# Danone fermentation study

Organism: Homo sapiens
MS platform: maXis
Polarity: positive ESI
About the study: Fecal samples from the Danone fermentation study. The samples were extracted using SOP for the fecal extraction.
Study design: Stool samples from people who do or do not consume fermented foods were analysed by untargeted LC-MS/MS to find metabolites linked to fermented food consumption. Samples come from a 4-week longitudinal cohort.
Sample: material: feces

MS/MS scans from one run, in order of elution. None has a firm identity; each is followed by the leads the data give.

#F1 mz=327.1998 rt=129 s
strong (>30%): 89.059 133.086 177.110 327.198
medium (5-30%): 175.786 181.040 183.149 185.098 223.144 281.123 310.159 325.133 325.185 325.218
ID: Fragments with one fitting formula: 133.086 C6H13O3+, 89.059 C4H9O2+. Possible markers: 133.086 (polyethylene glycol unit), 89.059 (polyethylene glycol unit).

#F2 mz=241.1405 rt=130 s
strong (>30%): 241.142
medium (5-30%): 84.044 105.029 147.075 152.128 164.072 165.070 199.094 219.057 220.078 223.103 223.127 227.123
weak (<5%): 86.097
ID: Losses from the precursor: C3H6 to 199.094.

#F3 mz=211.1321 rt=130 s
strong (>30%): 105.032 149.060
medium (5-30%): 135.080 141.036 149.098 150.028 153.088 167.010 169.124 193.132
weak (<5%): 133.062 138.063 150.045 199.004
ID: Likely formula C12H18O3 ([M+H]+, ion C12H19O3+). This scan alone may not settle the call.
Assigned peaks: 135.080: C9H11O+ loss of C3H8O2; 149.060: C9H9O2+ loss of C3H10O

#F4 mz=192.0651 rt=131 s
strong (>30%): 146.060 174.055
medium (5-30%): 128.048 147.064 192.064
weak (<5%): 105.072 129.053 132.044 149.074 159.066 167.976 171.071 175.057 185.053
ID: Tentatively (2-oxo-2,3-dihydro-1H-indol-3-yl)acetic acid, O=C(O)CC1C(O)=Nc2ccccc21 (C10H9NO3, [M+H]+). This scan alone may not settle the call.
Assigned peaks: 128.048: C9H6N+ loss of CH2O2 + H2O; 146.060: C9H8NO+ loss of CH2O2; 174.055: C10H8NO2+ loss of H2O; 192.064: C10H10NO3+ (precursor)
Possible structures for C10H9NO3 [M+H]+ (probability): (2-oxo-2,3-dihydro-1H-indol-3-yl)acetic acid, O=C(O)CC1C(O)=Nc2ccccc21, p=0.56; 5-hydroxyindole-3-acetic acid, O=C(O)Cc1c[nH]c2ccc(O)cc12, p=0.04; something else, p=0.40

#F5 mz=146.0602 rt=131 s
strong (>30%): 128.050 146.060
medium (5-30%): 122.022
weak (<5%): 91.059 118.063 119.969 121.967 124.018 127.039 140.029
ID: Composition C9H8NO+; not identified further. This scan alone may not settle the call.
Assigned peaks: 128.050: C9H6N+ loss of H2O; 146.060: C9H8NO+ (precursor)

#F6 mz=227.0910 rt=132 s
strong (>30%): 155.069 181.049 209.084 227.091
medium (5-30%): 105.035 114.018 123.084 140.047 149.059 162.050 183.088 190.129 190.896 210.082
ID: Likely formula C11H14O5 ([M+H]+, ion C11H15O5+).

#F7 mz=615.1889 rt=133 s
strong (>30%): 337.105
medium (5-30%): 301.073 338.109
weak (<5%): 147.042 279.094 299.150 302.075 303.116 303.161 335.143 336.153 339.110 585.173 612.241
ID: Unknown.

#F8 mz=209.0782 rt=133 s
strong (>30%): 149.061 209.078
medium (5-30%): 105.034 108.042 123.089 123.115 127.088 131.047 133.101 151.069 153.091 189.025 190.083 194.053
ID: Ion formula probably C9H14NaO4+. This scan alone may not settle the call.

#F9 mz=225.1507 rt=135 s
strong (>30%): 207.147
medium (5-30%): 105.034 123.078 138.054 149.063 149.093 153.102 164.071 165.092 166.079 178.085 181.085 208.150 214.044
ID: Unknown.

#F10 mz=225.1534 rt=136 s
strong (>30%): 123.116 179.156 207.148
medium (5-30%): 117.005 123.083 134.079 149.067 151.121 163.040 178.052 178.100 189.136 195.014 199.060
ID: Unknown.

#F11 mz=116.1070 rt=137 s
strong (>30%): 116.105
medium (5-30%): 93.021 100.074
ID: Ion formula probably C6H14NO+. This scan alone may not settle the call.

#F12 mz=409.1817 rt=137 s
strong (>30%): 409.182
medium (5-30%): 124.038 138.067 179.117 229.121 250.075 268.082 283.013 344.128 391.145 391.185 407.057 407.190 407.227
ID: Ion formula probably C19H30NaO8+. This ion alone may not settle the call.

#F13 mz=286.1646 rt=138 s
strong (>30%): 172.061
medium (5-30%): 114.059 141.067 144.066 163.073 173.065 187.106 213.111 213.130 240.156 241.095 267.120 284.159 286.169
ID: Ion formula probably C14H24NO5+.
Assigned peaks: 144.066: C6H10NO3+ loss of C8H14O2; 172.061: C7H10NO4+ loss of C7H14O

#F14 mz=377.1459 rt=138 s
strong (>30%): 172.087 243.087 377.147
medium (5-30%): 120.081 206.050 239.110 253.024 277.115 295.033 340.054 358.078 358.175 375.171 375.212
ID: Tentatively Riboflavin, Cc1cc2nc3c(=O)[nH]c(=O)nc-3n(CC(O)C(O)C(O)CO)c2cc1C (C17H20N4O6, [M+H]+).

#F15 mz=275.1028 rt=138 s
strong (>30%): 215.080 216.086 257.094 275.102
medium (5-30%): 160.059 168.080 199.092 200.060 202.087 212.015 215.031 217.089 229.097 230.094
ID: Likely formula C14H14N2O4 ([M+H]+, ion C14H15N2O4+).

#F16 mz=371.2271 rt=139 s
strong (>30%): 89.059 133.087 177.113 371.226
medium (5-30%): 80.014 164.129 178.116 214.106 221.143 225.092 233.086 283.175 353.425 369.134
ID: Ion formula probably C16H35O9+.
Assigned peaks: 89.059: C4H9O2+; 133.087: C6H13O3+; 283.175: C12H27O7+ loss of C4H8O2; 371.226: C16H35O9+ (precursor)

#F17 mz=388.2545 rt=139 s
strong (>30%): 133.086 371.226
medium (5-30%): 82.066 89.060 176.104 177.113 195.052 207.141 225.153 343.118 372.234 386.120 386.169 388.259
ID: Likely Octaethylene glycol, OCCOCCOCCOCCOCCOCCOCCOCCO (C16H34O9, [M+NH4]+). This scan alone may not settle the call.
Assigned peaks: 89.060: C4H9O2+ from *CCOCCO; 133.086: C6H13O3+ from *CCOCCOCCO; 177.113: C8H17O4+ from *CCOCCOCCOCCO; 371.226: C16H35O9+ loss of NH3
Possible structures for C16H34O9 [M+NH4]+ (probability): Octaethylene glycol, OCCOCCOCCOCCOCCOCCOCCOCCO, p=0.78; something else, p=0.22

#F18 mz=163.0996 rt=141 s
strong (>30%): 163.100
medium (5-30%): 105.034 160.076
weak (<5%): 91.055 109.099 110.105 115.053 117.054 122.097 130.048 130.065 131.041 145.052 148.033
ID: Fragments with one fitting formula: 122.097 C8H12N+.

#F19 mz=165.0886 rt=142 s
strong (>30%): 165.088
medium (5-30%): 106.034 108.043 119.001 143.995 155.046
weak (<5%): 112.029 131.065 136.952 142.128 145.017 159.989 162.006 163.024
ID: Composition C8H14NaO2+; not identified further. This scan alone may not settle the call.

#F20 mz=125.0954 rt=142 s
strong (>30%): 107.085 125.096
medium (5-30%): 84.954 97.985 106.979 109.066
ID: Ion formula probably C8H13O+.
Assigned peaks: 107.085: C8H11+ loss of H2O; 125.096: C8H13O+ (precursor)

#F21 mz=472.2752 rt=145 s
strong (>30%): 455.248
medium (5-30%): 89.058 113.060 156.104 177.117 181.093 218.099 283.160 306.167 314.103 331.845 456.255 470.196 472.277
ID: Losses from the precursor: NH3 to 455.248. Fragments with one fitting formula: 113.060 C6H9O2+.

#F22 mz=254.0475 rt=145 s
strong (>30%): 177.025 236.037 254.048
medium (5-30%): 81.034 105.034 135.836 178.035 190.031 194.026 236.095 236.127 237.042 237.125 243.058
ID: Ion formula probably C11H12NO4S+. This scan alone may not settle the call.

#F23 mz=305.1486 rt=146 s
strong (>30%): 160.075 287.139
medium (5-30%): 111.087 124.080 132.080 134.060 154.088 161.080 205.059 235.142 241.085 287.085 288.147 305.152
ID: Likely formula C16H20N2O4 ([M+H]+, ion C16H21N2O4+). This scan alone may not settle the call.
Assigned peaks: 132.080: C9H10N+ loss of C7H11NO4; 134.060: C8H8NO+ loss of C8H13NO3; 160.075: C10H10NO+ loss of C6H11NO3; 241.085: C15H13O3+ loss of CH8N2O; 287.139: C16H19N2O3+ loss of H2O; 288.147: C16H20N2O3+•; 305.152: C16H21N2O4+ (precursor)

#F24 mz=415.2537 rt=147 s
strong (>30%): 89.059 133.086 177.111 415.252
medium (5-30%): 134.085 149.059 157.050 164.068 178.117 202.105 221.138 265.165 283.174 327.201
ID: Likely Nonaethylene glycol, OCCOCCOCCOCCOCCOCCOCCOCCOCCO (C18H38O10, [M+H]+). Class: Organooxygen compounds.
Assigned peaks: 89.059: C4H9O2+ from *CCOCCO; 133.086: C6H13O3+ from *CCOCCOCCO; 149.059: C9H9O2+; 157.050: C7H9O4+; 221.138: C10H21O5+ from *CCOCCOCCOCCOCCO; 265.165: C12H25O6+ from *CCOCCOCCOCCOCCOCCO; 283.174: C12H27O7+ from *OCCOCCOCCOCCOCCOCCO; 327.201: C14H31O8+ from *OCCOCCOCCOCCOCCOCCOCCO; 415.252: C18H39O10+ (precursor)
Possible structures for C18H38O10 [M+H]+ (probability): Nonaethylene glycol, OCCOCCOCCOCCOCCOCCOCCOCCOCCO, p=0.81; something else, p=0.19

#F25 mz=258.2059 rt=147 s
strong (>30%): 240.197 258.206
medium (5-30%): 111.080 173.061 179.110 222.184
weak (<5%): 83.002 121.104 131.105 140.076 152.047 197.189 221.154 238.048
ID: Composition C14H28NO3+; not identified further.

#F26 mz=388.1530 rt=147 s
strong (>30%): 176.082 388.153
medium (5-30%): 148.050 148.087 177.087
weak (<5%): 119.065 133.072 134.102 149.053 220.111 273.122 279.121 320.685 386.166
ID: Tentatively 4'-hydroxytrazodone, O=c1n(CCCN2CCN(c3ccc(O)c(Cl)c3)CC2)nc2ccccn12 (C19H22ClN5O2, [M+H]+). Class: Diazinanes.
Assigned peaks: 148.050: C7H6N3O+; 148.087: C8H10N3+; 176.082: C9H10N3O+; 388.153: C19H23ClN5O2+ (precursor)
Possible structures for C19H22ClN5O2 [M+H]+ (probability): 4'-hydroxytrazodone, O=c1n(CCCN2CCN(c3ccc(O)c(Cl)c3)CC2)nc2ccccn12, p=0.60; O=c1n(CCC[N+]2([O-])CCN(c3cccc(Cl)c3)CC2)nc2ccccn12, p=0.04; something else, p=0.36

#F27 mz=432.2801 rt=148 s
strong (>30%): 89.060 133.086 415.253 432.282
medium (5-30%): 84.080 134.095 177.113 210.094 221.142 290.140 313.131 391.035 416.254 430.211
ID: Ion formula probably C18H42NO10+.
Assigned peaks: 84.080: C5H10N+; 89.060: C4H9O2+; 133.086: C6H13O3+; 177.113: C8H17O4+; 415.253: C18H39O10+ loss of NH3; 432.282: C18H42NO10+ (precursor)

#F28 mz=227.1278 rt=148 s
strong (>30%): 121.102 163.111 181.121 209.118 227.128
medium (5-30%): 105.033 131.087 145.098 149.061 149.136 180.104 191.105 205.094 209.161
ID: Likely formula C12H18O4 ([M+H]+, ion C12H19O4+).

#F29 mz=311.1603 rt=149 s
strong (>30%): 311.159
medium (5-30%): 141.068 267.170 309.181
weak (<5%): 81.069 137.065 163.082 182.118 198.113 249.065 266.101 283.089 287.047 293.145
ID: Losses from the precursor: CO2 to 267.170, C5H7NO3 to 182.118.
